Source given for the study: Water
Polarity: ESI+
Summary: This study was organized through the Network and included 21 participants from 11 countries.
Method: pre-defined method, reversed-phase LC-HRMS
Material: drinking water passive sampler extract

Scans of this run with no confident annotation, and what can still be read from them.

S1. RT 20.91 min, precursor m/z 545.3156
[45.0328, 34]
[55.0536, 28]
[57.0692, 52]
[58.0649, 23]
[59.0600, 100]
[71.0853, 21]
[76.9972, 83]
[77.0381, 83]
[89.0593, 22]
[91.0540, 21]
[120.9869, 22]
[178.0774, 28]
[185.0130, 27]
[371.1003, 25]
Small ions: 91.0540 C7H7+, 89.0593 C4H9O2+, 71.0853 C5H11+, 59.0600 C2H7N2+, 58.0649 C3H8N+.

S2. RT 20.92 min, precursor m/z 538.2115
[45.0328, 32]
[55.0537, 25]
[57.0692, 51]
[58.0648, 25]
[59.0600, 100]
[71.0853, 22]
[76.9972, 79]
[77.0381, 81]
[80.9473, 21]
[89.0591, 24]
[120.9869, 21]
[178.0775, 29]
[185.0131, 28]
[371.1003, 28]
Small ions: 71.0853 C5H11+, 59.0600 C2H7N2+, 58.0648 C3H8N+.

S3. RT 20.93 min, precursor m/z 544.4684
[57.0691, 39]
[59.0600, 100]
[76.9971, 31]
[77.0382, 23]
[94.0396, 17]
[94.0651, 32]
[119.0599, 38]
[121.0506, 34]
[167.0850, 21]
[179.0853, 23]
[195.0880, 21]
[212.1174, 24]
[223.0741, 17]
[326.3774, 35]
Small ions: 94.0651 C6H8N+, 77.0382 C6H5+, 59.0600 C2H7N2+.

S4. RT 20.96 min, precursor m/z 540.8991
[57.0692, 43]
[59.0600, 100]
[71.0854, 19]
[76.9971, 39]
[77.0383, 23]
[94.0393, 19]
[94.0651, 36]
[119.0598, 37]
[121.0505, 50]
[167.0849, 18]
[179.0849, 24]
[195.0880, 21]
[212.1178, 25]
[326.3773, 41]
Small ions: 94.0651 C6H8N+, 77.0383 C6H5+, 71.0854 C5H11+, 59.0600 C2H7N2+.

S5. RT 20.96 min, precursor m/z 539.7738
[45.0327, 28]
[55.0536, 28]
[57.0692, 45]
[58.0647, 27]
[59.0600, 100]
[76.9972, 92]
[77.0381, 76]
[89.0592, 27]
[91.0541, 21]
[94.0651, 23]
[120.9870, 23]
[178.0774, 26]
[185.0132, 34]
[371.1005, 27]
Small ions: 94.0651 C6H8N+, 91.0541 C7H7+, 59.0600 C2H7N2+, 58.0647 C3H8N+.

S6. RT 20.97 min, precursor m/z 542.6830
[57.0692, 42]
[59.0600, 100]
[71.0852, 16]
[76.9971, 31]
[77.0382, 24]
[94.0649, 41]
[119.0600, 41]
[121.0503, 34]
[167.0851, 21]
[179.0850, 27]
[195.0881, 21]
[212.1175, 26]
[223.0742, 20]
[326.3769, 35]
Small ions: 119.0600 C7H7N2+, 94.0649 C6H8N+, 77.0382 C6H5+, 71.0852 C5H11+, 59.0600 C2H7N2+.

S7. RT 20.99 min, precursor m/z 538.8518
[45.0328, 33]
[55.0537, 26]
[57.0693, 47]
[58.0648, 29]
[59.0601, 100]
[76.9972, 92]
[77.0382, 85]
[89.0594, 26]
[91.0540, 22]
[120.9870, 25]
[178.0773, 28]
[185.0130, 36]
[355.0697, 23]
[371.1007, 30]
Small ions: 91.0540 C7H7+, 89.0594 C4H9O2+, 77.0382 C6H5+, 59.0601 C2H7N2+, 58.0648 C3H8N+.

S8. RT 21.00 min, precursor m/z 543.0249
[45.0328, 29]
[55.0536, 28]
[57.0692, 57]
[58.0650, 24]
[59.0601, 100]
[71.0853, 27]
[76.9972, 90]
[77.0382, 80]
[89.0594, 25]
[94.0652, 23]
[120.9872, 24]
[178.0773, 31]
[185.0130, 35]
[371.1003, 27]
Small ions: 94.0652 C6H8N+, 89.0594 C4H9O2+, 77.0382 C6H5+, 71.0853 C5H11+, 59.0601 C2H7N2+, 58.0650 C3H8N+.

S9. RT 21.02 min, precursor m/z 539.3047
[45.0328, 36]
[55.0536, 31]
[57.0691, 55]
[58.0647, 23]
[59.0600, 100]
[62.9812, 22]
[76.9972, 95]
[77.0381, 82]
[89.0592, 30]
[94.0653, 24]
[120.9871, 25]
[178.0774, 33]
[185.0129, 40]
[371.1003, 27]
Small ions: 94.0653 C6H8N+, 59.0600 C2H7N2+.

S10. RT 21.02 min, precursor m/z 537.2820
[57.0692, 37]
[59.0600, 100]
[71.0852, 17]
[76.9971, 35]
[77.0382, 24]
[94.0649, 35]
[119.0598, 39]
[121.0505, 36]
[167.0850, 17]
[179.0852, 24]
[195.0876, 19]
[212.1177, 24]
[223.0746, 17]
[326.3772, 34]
Small ions: 94.0649 C6H8N+, 77.0382 C6H5+, 71.0852 C5H11+, 59.0600 C2H7N2+.

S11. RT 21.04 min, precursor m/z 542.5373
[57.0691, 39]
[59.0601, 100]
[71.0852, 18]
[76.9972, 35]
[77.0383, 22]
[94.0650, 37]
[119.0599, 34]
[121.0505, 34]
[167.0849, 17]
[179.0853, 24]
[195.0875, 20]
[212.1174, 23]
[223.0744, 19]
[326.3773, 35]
Small ions: 94.0650 C6H8N+, 77.0383 C6H5+, 71.0852 C5H11+, 59.0601 C2H7N2+.

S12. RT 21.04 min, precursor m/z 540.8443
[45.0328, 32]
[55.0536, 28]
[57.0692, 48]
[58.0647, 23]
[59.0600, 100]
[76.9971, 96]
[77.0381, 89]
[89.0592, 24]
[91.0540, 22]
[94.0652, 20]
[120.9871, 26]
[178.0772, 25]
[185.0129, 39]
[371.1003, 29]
Small ions: 94.0652 C6H8N+, 91.0540 C7H7+, 59.0600 C2H7N2+.

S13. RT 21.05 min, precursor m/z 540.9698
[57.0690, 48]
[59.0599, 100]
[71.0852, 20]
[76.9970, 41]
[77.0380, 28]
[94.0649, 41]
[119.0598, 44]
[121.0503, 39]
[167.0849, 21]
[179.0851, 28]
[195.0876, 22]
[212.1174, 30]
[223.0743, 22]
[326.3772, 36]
Small ions: 94.0649 C6H8N+, 71.0852 C5H11+.

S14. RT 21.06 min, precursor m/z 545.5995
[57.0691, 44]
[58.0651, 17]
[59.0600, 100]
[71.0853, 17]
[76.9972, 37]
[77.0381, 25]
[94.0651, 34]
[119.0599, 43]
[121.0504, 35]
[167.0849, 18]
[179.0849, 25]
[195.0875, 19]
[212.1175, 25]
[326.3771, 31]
Small ions: 94.0651 C6H8N+, 71.0853 C5H11+, 59.0600 C2H7N2+, 58.0651 C3H8N+.

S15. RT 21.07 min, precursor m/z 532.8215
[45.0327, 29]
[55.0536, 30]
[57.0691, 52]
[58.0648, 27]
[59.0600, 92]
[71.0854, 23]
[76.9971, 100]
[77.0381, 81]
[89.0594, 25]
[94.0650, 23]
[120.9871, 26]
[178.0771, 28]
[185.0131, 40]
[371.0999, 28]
Small ions: 94.0650 C6H8N+, 89.0594 C4H9O2+, 71.0854 C5H11+, 59.0600 C2H7N2+, 58.0648 C3H8N+.

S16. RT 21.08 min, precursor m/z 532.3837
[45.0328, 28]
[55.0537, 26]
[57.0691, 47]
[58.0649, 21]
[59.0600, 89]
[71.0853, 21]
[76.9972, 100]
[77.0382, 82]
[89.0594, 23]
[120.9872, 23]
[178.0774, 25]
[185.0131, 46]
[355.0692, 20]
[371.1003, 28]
Small ions: 89.0594 C4H9O2+, 77.0382 C6H5+, 71.0853 C5H11+, 59.0600 C2H7N2+, 58.0649 C3H8N+.

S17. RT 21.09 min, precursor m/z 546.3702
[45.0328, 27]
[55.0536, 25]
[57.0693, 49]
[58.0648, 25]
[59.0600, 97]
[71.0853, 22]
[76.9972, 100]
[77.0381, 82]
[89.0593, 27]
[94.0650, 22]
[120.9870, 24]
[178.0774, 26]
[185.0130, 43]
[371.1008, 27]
Small ions: 94.0650 C6H8N+, 71.0853 C5H11+, 59.0600 C2H7N2+, 58.0648 C3H8N+.

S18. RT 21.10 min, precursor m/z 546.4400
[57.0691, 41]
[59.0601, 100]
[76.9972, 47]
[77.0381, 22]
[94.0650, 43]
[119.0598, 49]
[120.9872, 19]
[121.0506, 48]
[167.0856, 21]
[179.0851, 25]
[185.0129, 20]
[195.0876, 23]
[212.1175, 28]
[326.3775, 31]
Small ions: 94.0650 C6H8N+, 59.0601 C2H7N2+.

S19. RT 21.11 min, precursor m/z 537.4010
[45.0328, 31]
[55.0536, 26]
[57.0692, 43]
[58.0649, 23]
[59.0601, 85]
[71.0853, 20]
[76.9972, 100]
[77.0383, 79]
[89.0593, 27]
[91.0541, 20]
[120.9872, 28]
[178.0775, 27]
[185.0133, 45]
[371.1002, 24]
Small ions: 91.0541 C7H7+, 89.0593 C4H9O2+, 77.0383 C6H5+, 71.0853 C5H11+, 59.0601 C2H7N2+, 58.0649 C3H8N+.

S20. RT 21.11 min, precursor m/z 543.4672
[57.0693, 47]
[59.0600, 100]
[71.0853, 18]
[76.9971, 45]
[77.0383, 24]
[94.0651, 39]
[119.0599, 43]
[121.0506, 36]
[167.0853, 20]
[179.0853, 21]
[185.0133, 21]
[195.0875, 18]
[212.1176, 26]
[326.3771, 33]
Small ions: 94.0651 C6H8N+, 77.0383 C6H5+, 71.0853 C5H11+, 59.0600 C2H7N2+.

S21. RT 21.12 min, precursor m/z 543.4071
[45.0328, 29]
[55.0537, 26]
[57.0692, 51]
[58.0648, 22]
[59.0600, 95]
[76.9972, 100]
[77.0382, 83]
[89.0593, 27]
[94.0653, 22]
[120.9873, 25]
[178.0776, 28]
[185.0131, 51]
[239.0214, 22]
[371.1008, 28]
Small ions: 94.0653 C6H8N+, 59.0600 C2H7N2+, 58.0648 C3H8N+.

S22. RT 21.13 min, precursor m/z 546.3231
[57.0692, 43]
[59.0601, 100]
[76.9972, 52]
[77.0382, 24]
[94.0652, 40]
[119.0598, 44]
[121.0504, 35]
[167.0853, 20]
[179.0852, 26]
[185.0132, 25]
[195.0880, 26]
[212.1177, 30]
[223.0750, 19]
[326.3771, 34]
Small ions: 94.0652 C6H8N+, 77.0382 C6H5+, 59.0601 C2H7N2+.

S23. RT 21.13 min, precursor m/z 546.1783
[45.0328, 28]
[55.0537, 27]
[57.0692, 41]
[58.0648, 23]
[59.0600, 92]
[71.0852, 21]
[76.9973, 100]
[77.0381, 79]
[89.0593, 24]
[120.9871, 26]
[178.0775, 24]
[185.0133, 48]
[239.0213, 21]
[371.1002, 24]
Small ions: 71.0852 C5H11+, 59.0600 C2H7N2+, 58.0648 C3H8N+.

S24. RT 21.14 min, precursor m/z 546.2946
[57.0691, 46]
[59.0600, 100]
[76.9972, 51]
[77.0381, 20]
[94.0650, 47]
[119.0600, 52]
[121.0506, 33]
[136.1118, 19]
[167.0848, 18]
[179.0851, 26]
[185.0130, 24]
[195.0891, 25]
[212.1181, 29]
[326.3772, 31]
Small ions: 136.1118 C9H14N+, 94.0650 C6H8N+, 59.0600 C2H7N2+.

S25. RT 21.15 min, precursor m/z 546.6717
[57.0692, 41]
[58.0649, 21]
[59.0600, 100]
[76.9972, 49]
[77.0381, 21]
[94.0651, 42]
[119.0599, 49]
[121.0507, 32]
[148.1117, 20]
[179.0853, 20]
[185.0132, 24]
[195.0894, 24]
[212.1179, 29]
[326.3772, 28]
Small ions: 94.0651 C6H8N+, 59.0600 C2H7N2+, 58.0649 C3H8N+.

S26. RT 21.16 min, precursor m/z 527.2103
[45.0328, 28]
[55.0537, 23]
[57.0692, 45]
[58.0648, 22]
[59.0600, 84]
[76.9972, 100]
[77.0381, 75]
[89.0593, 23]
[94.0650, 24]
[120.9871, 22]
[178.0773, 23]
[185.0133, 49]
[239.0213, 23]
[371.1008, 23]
Small ions: 94.0650 C6H8N+, 59.0600 C2H7N2+, 58.0648 C3H8N+.

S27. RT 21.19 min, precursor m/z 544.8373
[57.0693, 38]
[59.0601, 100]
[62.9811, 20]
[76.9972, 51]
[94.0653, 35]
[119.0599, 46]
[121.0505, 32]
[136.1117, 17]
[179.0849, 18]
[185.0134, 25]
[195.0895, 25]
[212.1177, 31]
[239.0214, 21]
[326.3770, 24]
Small ions: 94.0653 C6H8N+, 59.0601 C2H7N2+.

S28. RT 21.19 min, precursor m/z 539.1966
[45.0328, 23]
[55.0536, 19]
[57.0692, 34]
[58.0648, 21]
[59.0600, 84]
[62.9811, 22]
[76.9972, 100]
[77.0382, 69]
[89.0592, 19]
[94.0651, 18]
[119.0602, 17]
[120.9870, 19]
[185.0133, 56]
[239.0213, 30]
Small ions: 119.0602 C7H7N2+, 94.0651 C6H8N+, 77.0382 C6H5+, 59.0600 C2H7N2+, 58.0648 C3H8N+.

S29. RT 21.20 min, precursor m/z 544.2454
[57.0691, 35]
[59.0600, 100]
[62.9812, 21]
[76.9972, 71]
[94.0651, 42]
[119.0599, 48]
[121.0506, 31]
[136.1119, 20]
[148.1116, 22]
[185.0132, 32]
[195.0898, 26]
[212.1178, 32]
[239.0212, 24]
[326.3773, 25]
Small ions: 136.1119 C9H14N+, 94.0651 C6H8N+, 59.0600 C2H7N2+.
